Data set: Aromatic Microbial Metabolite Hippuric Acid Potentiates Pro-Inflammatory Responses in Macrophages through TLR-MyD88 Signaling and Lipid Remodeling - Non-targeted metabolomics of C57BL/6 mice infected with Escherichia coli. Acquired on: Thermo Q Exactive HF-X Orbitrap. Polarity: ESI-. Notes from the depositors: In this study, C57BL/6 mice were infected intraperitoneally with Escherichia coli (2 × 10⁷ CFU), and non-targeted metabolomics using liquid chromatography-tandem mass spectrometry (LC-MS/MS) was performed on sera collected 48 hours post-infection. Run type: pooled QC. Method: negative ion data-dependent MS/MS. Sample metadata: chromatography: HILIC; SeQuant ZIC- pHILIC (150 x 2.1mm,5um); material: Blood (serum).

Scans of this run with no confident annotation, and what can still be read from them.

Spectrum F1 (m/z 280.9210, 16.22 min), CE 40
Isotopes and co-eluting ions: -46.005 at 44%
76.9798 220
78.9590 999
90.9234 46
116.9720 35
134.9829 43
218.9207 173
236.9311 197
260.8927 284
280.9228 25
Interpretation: Reads as inorganic or metal-containing ion.

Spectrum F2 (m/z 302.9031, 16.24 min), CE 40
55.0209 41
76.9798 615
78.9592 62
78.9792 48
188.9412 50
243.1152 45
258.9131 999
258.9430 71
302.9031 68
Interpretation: Reads as inorganic or metal-containing ion.

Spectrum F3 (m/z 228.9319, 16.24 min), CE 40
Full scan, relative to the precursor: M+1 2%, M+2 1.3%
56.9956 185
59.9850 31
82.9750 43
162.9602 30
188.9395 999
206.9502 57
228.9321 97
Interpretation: Reads as inorganic or metal-containing ion.

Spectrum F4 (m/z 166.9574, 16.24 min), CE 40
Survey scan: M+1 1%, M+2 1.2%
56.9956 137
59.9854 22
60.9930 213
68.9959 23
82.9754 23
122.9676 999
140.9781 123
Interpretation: Reads as inorganic or metal-containing ion.

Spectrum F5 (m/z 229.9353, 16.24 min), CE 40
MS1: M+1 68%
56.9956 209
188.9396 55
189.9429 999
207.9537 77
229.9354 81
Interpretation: Reads as inorganic or metal-containing ion.

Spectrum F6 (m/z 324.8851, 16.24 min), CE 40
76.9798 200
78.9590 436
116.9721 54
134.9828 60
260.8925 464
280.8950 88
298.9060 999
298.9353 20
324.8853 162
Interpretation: Reads as inorganic or metal-containing ion.

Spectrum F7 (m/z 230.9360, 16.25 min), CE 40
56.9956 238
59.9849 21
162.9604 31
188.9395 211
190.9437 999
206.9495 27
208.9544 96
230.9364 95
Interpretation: Reads as inorganic or metal-containing ion.

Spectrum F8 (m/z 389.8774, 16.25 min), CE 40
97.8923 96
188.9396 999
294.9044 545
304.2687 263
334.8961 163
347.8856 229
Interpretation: Reads as inorganic or metal-containing ion.

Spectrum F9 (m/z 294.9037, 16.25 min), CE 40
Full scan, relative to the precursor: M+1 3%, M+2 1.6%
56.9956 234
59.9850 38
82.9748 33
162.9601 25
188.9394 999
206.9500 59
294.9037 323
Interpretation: Reads as inorganic or metal-containing ion.

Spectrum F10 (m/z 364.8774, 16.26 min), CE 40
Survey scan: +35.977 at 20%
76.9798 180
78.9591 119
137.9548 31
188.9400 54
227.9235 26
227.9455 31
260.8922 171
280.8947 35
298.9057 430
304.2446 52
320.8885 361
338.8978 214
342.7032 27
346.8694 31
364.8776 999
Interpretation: Reads as inorganic or metal-containing ion.

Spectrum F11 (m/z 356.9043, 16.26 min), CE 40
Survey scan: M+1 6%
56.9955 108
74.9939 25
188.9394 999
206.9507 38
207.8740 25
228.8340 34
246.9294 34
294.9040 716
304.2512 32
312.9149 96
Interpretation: Reads as inorganic or metal-containing ion.

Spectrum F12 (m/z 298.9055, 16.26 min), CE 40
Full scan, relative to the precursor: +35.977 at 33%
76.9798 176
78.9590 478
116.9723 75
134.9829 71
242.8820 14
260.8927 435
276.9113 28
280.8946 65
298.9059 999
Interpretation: Reads as inorganic or metal-containing ion.

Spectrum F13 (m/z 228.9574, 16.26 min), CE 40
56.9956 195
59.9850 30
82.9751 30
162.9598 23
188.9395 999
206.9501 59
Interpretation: Reads as inorganic or metal-containing ion. The spectrum may be mixed.

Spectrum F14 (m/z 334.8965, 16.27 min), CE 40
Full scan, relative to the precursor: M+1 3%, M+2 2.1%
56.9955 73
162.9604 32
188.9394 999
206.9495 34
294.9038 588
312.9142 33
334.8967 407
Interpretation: Reads as inorganic or metal-containing ion.

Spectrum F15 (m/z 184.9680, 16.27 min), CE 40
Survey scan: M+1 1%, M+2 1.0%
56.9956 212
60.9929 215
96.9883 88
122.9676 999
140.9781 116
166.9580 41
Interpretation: Mass differences fit CO2 to 140.9781. Ranked ion formulas (unconfirmed): C3H6O5PS-, score 0.43. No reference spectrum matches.

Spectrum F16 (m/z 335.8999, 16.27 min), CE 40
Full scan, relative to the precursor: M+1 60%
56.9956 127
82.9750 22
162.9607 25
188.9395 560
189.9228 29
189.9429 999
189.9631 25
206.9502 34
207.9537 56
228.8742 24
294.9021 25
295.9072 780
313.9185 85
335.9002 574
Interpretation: Reads as inorganic or metal-containing ion.

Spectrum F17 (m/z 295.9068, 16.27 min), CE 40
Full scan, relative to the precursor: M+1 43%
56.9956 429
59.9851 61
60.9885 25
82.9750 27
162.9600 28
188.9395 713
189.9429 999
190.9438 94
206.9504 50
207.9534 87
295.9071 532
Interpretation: Reads as inorganic or metal-containing ion.

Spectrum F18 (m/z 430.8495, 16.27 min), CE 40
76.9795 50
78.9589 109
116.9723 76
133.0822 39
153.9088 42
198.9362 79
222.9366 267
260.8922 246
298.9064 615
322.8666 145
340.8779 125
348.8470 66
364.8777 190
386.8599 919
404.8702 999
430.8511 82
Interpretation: Reads as inorganic or metal-containing ion.

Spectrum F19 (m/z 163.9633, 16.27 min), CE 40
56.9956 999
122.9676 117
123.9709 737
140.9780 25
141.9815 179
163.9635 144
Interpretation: Reads as inorganic or metal-containing ion.

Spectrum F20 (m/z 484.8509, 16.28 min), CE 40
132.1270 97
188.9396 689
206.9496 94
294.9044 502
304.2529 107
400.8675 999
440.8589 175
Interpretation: Reads as inorganic or metal-containing ion.

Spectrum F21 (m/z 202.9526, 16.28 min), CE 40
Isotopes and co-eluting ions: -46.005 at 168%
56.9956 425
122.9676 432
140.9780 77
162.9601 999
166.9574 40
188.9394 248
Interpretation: Reads as inorganic or metal-containing ion.

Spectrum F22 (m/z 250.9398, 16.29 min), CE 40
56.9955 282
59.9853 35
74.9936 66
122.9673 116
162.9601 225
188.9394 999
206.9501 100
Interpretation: Reads as inorganic or metal-containing ion.

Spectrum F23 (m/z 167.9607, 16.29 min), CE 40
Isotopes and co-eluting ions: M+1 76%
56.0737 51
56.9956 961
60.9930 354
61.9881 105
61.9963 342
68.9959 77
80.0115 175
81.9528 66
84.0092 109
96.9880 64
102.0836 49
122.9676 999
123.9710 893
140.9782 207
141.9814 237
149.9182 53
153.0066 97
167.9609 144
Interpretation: Mass differences fit CO2 to 123.9710. No formula scored well. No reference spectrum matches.

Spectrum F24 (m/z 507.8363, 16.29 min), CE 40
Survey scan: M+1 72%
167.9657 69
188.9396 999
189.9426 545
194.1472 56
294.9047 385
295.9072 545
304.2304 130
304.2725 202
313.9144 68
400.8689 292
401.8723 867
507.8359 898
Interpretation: Reads as inorganic or metal-containing ion.

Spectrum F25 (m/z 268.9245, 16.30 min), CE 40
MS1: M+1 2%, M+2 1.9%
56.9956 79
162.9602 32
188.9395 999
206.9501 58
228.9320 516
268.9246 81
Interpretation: Reads as inorganic or metal-containing ion.
